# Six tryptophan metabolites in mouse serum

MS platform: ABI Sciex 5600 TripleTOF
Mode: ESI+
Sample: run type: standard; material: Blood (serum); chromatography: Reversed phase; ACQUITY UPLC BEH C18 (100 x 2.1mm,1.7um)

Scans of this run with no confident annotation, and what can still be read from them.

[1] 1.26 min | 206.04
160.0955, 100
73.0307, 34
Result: Reads as inorganic or metal-containing ion. This scan alone may not settle the call. Confidence 0.78.

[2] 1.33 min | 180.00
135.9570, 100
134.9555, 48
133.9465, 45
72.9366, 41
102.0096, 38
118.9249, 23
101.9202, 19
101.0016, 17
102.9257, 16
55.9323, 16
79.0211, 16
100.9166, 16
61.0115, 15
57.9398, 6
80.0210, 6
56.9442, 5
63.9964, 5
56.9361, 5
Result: Reads as inorganic or metal-containing ion. Confidence 0.80.

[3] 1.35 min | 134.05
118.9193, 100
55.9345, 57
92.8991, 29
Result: Reads as inorganic or metal-containing ion. This scan alone may not settle the call. Confidence 0.78.

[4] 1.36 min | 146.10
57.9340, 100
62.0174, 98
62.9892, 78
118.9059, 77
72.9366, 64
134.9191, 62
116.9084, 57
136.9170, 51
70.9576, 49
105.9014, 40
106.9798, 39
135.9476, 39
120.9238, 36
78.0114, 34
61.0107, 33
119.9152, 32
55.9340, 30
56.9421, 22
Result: Reads as inorganic or metal-containing ion. This scan alone may not settle the call. Confidence 0.78.

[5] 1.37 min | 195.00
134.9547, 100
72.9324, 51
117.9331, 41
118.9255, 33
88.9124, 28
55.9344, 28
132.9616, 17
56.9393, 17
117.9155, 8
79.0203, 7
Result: Reads as inorganic or metal-containing ion. This scan alone may not settle the call. Confidence 0.78.

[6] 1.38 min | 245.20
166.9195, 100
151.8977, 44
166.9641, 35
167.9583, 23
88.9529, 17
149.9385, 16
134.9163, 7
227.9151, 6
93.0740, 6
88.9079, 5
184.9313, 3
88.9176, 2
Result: Reads as inorganic or metal-containing ion. Confidence 0.80.

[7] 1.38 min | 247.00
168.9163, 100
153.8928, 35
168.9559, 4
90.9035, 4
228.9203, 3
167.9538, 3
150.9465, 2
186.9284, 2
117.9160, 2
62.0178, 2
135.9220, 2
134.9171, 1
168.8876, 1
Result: Reads as inorganic or metal-containing ion. Confidence 0.80.

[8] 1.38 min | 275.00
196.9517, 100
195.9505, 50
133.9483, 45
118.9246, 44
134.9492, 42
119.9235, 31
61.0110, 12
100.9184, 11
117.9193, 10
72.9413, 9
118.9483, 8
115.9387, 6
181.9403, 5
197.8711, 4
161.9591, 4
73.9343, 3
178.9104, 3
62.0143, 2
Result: Reads as inorganic or metal-containing ion. Confidence 0.80.

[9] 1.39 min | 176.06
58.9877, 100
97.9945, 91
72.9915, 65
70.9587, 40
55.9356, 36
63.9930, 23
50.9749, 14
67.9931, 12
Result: Reads as inorganic or metal-containing ion. This scan alone may not settle the call. Confidence 0.78.

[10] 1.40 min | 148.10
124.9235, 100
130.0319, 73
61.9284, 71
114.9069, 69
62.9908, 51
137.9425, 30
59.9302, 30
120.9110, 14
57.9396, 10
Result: Reads as inorganic or metal-containing ion. This scan alone may not settle the call. Confidence 0.78.

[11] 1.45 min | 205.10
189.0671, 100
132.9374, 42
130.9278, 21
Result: Reads as inorganic or metal-containing ion. This scan alone may not settle the call. Confidence 0.78.

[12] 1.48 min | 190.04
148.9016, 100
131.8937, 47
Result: Reads as inorganic or metal-containing ion. This scan alone may not settle the call. Confidence 0.78.

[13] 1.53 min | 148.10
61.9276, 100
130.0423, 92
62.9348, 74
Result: Reads as inorganic or metal-containing ion. This scan alone may not settle the call. Confidence 0.78.

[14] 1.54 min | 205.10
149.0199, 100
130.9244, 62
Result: Reads as inorganic or metal-containing ion. This scan alone may not settle the call. Confidence 0.78.

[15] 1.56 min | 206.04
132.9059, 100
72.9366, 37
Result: Reads as inorganic or metal-containing ion. This scan alone may not settle the call. Confidence 0.78.

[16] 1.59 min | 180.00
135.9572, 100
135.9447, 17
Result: Reads as inorganic or metal-containing ion. This scan alone may not settle the call. Confidence 0.78.

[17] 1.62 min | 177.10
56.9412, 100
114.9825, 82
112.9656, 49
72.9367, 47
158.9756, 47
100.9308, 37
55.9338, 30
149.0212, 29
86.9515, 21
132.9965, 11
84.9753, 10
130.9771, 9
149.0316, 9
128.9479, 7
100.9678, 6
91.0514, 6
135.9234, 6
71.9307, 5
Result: Reads as inorganic or metal-containing ion. Confidence 0.80.

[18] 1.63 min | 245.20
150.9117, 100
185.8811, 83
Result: Reads as inorganic or metal-containing ion. This scan alone may not settle the call. Confidence 0.78.

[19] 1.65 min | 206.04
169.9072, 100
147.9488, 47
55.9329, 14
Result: Reads as inorganic or metal-containing ion. This scan alone may not settle the call. Confidence 0.78.

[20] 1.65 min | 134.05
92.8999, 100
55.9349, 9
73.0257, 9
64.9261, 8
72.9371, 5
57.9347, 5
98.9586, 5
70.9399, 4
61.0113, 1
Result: Reads as inorganic or metal-containing ion. Confidence 0.80.

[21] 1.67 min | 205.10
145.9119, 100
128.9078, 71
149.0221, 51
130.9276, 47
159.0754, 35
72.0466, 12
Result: Reads as inorganic or metal-containing ion. This scan alone may not settle the call. Confidence 0.78.

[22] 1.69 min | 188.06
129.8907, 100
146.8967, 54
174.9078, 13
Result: Reads as inorganic or metal-containing ion. Confidence 0.80.

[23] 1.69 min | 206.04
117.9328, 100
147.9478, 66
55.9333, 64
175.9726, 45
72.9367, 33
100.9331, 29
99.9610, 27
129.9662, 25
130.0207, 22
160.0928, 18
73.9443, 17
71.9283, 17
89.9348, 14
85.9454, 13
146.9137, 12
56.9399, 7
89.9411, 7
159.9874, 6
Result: Reads as inorganic or metal-containing ion. Confidence 0.80.

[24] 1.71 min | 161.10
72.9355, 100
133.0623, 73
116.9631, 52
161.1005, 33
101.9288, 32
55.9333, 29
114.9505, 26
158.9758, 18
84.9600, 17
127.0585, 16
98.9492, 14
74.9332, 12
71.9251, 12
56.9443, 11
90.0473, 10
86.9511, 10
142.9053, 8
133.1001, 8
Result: Reads as inorganic or metal-containing ion. This scan alone may not settle the call. Confidence 0.78.

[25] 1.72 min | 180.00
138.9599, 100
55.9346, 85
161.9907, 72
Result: Reads as inorganic or metal-containing ion. This scan alone may not settle the call. Confidence 0.78.
